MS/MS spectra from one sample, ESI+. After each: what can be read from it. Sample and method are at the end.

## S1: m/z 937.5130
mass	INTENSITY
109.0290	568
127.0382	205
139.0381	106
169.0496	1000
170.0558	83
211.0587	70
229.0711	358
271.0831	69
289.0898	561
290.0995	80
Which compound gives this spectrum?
The ion is C49H77O17+. Class: Prenol lipids. This scan alone may not settle the call. Confidence 0.92. Retention 6.7 min.
Peak formulas, by exact mass: m/z 109.0290 C6H5O2+ | m/z 127.0382 C6H7O3+ | m/z 139.0381 C7H7O3+ | m/z 169.0496 C8H9O4+ | m/z 229.0711 C10H13O6+

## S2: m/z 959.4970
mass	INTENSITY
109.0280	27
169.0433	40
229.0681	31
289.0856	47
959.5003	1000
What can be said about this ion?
C49H76NaO17+; most likely C49H76O17 as [M+Na]+. No structure assigned. This ion alone may not settle the call. Confidence 0.88. Retention 6.7 min.
Peak formulas, by exact mass: m/z 109.0280 C6H5O2+ | m/z 229.0681 C8H14NaO6+ | m/z 289.0856 C19H13O3+ | m/z 959.5003 C49H76NaO17+ (precursor)

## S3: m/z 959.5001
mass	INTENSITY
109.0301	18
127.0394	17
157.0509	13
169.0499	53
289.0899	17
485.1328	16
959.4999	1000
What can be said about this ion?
C49H76NaO17+; most likely C49H76O17 as [M+Na]+. No structure assigned. This ion alone may not settle the call. Confidence 0.90. Retention 6.7 min.
Peak formulas, by exact mass: m/z 127.0394 C6H7O3+ | m/z 169.0499 C8H9O4+ | m/z 289.0899 C10H18NaO8+ | m/z 959.4999 C49H76NaO17+ (precursor)

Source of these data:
Species: Acinonyx jubatus
Instrument: maXis
Material: feces
Time: DAY 22
Health: healthy
Method: C18 positive ESI maXis
Study: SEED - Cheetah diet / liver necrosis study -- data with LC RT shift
